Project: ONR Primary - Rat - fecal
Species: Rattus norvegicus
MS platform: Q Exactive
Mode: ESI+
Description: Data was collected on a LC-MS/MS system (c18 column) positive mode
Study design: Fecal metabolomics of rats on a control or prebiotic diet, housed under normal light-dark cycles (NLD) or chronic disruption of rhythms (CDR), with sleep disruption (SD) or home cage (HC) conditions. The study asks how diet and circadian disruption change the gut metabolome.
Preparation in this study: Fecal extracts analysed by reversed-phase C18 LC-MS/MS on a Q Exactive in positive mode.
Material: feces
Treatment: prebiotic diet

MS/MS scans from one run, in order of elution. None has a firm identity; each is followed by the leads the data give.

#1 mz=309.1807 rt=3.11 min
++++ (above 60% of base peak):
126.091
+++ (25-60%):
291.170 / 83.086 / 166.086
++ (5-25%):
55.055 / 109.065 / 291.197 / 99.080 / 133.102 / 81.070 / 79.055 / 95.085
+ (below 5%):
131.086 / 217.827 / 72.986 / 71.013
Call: Best ion formula, uncertain: C16H25N2O4+. The call may need more than this one scan.
Peak assignments: 55.055 = C4H7+; 79.055 = C6H7+; 81.070 = C6H9+; 83.086 = C6H11+; 95.085 = C7H11+; 99.080 = C6H11O+; 109.065 = C7H9O+; 126.091 = C7H12NO+ (C9H13NO3 lost); 131.086 = C10H11+ (C6H14N2O4 lost); 133.102 = C10H13+ (C6H12N2O4 lost); 166.086 = C9H12NO2+ (C7H13NO2 lost); 291.170 = C16H23N2O3+ (H2O lost)

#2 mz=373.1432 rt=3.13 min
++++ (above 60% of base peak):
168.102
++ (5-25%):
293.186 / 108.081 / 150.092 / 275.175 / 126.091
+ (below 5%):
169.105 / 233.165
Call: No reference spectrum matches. Candidate ion formulas, none certain: C16H25N2O6S+ 0.19. Losses from the precursor: SO3 to 293.186. Low-mass fragments fit 150.092 C9H12NO+, 126.091 C7H12NO+, 108.081 C7H10N+.

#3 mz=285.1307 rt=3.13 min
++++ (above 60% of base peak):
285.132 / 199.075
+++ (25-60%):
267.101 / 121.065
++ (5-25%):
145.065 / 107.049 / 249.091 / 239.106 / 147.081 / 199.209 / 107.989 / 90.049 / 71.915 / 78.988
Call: Reads as calcium adduct ion (CaC12H25N2OS+).

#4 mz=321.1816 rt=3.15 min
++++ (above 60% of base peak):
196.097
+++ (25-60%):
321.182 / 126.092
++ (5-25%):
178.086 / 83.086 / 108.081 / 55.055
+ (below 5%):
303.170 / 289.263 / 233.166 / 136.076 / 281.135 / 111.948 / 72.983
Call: Best ion formula, uncertain: C17H25N2O4+.
Peak assignments: 55.055 = C4H7+; 83.086 = C6H11+; 108.081 = C7H10N+; 126.092 = C7H12NO+ (C10H13NO3 lost); 178.086 = C10H12NO2+ (C7H13NO2 lost); 196.097 = C10H14NO3+ (C7H11NO lost); 303.170 = C17H23N2O3+ (H2O lost); 321.182 = precursor

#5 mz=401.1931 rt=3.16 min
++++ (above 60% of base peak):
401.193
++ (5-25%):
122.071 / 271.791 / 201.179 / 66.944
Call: Best ion formula, uncertain: C21H30NaO6+. A better scan would help confirm this.

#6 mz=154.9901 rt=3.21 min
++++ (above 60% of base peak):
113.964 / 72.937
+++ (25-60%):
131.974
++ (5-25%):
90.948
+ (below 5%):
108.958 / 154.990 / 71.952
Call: Likely inorganic or metal-containing ion.

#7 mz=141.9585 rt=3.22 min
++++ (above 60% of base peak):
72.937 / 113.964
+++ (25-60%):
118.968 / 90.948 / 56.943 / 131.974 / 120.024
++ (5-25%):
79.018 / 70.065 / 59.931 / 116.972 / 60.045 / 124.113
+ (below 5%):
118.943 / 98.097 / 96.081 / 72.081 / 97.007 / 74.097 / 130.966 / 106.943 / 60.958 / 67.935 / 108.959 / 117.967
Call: Likely inorganic or metal-containing ion.

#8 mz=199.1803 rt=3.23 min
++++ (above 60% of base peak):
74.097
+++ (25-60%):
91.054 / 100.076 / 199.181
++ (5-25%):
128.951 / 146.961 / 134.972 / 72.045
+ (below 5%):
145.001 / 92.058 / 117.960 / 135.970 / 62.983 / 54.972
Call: Likely formula C11H22N2O ([M+H]+, ion C11H23N2O+).
Peak assignments: 72.045 = C3H6NO+ (C8H17N lost); 74.097 = C4H12N+ (C7H11NO lost); 91.054 = C7H7+ (C4H16N2O lost); 100.076 = C5H10NO+ (C6H13N lost); 199.181 = precursor
Possible structures for C11H22N2O [M+H]+ (probability): 3-cyclohexyl-1,1-diethylurea, CCN(CC)C(=O)NC1CCCCC1, p=20%; not listed, p=80%

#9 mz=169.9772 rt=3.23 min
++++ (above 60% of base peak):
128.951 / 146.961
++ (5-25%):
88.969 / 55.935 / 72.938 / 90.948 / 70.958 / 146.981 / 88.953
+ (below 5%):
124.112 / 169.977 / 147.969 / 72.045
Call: Likely inorganic or metal-containing ion.

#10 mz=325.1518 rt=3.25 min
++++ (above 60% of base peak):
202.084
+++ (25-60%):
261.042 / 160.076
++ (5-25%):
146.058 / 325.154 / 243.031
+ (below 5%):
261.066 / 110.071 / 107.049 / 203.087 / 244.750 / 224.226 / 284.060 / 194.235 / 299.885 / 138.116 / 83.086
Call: Best ion formula, uncertain: C17H22N2NaO3+. A better scan would help confirm this.
Peak assignments: 146.058 = C7H9NNaO+ (C10H13NO2 lost); 160.076 = C10H10NO+ (C7H12NNaO2 lost); 202.084 = C10H13NNaO2+ (C7H9NO lost); 325.154 = precursor

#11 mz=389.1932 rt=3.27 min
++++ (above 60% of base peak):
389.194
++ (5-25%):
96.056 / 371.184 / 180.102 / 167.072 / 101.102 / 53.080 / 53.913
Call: Best ion formula, uncertain: C20H30NaO6+. A better scan would help confirm this.

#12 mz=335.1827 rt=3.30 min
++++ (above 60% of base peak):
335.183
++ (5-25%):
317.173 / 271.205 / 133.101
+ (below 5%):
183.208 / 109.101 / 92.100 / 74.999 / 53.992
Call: Best ion formula, uncertain: C17H28NaO5+.
Peak assignments: 109.101 = C8H13+; 133.101 = C10H13+; 317.173 = C17H26NaO4+ (H2O lost); 335.183 = precursor

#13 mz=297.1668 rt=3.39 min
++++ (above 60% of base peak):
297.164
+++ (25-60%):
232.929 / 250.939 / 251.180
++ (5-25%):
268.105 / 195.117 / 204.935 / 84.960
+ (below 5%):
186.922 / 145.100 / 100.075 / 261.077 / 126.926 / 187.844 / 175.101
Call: Likely inorganic or metal-containing ion. A better scan would help confirm this.

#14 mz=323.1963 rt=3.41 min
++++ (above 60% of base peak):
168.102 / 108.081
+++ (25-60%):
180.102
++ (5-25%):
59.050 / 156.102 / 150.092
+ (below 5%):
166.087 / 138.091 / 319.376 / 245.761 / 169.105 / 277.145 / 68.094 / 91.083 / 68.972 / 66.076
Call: Best ion formula, uncertain: C17H27N2O4+.
Peak assignments: 59.050 = C3H7O+; 108.081 = C7H10N+; 138.091 = C8H12NO+ (C9H15NO3 lost); 150.092 = C9H12NO+ (C8H15NO3 lost); 156.102 = C8H14NO2+ (C9H13NO2 lost); 166.087 = C9H12NO2+ (C8H15NO2 lost); 168.102 = C9H14NO2+ (C8H13NO2 lost); 180.102 = C10H14NO2+ (C7H13NO2 lost)

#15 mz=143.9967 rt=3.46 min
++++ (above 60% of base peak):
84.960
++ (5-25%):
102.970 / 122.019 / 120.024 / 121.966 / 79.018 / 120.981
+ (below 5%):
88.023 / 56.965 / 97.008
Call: Likely inorganic or metal-containing ion.

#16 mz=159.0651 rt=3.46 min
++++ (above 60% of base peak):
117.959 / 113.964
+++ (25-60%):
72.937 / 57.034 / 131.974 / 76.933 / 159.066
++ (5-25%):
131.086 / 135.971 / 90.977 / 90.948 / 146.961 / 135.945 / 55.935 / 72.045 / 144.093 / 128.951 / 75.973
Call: Best ion formula, uncertain: C7H11O4+. A better scan would help confirm this. Some main peaks are unassigned, so the spectrum may be mixed.

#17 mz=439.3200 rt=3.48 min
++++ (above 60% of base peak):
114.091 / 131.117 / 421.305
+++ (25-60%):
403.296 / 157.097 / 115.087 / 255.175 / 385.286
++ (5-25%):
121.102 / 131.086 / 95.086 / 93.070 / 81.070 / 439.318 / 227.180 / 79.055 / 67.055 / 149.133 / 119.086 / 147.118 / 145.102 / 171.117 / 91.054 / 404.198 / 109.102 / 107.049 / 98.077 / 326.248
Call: Ion formula C29H43O3+; adduct and structure open. A better scan would help confirm this.

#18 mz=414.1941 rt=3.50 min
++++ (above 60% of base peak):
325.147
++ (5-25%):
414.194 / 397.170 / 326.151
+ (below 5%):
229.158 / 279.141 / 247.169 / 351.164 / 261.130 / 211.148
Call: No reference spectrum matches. Candidate ion formulas, none certain: C20H32NO6S+ 0.76. If C20H32NO6S+: fragments: 397.170 C20H29O6S+, 325.147 C17H25O4S+, 279.141 C16H23O2S+, 229.158 C16H21O+.

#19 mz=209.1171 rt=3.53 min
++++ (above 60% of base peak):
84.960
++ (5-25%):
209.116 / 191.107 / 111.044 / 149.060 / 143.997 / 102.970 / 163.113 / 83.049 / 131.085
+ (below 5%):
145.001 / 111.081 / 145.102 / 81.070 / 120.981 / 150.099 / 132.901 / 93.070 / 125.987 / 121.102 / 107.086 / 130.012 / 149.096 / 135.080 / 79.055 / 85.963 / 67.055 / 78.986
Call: Ion formula C12H17O3+; adduct and structure open. Some main peaks are unassigned, so the spectrum may be mixed.
